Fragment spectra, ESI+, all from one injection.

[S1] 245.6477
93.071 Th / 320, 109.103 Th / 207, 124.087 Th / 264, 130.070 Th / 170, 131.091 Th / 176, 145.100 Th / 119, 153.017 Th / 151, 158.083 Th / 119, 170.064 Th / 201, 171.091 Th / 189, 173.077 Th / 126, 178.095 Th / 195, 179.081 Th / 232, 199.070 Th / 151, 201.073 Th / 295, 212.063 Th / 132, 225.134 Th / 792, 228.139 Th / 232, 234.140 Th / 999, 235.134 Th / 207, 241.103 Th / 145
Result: Formula: undetermined. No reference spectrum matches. It comes off at 6.8 min.

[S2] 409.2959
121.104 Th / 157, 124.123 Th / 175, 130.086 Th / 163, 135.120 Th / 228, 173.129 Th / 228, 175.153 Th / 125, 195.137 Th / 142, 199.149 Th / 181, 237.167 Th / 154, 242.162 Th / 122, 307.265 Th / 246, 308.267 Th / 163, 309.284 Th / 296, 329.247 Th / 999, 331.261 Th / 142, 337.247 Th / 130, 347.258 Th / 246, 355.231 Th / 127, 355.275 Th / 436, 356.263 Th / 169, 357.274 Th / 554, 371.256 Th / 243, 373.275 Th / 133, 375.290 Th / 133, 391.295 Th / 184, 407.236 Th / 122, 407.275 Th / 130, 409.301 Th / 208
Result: Losses from the precursor: 2 H2O to 373.275. Best ion formula, uncertain: C24H41O5+. Much of the strong signal is not assigned to this ion. It comes off at 7.0 min.

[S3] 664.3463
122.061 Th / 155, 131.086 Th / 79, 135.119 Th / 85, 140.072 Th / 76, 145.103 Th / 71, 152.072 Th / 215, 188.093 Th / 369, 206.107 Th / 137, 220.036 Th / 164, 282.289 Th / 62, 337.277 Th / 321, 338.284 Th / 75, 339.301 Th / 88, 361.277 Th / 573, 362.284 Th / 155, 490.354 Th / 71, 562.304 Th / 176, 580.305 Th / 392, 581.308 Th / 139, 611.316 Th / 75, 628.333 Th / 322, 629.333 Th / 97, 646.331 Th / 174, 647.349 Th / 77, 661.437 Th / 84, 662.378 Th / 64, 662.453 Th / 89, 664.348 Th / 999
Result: Peaks explained: 580.305 C30H47NO8P+, 361.277 C23H37O3+, 188.093 C8H14NO4+. Ion C31H55NO12P+, likely [M+H]+ of C31H54NO12P; structure open. It comes off at 7.0 min.
Possible structures for C31H54NO12P [M+H]+ (probability): CCCCCC=CCC=CCC=CCC=CCCCC(=O)OC(CO)COP(=O)(O)OCCNCC1(O)OCC(O)C(O)C1O (in silico): 8% | CCCCCC=CCC=CCC=CCC=CCCCC(=O)OCC(O)COP(=O)(O)OCCNCC1(O)OCC(O)C(O)C1O (in silico): 6% | other: 86%

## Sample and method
Organism or sample type: Mus musculus
Acquired on: maXis
Study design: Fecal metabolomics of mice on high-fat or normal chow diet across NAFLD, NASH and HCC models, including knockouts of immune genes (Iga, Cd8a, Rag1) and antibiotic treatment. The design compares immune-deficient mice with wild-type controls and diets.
Treatment: high-fat diet
Antibiotics: none
Strain: C57Bl/6
Method: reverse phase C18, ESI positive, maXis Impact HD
Time: 11 months
Material: feces
Extract: ethanol-water (9:1)
Health: NASH, HCC, CD8KO
Genotype: Cd8a knockout
Title: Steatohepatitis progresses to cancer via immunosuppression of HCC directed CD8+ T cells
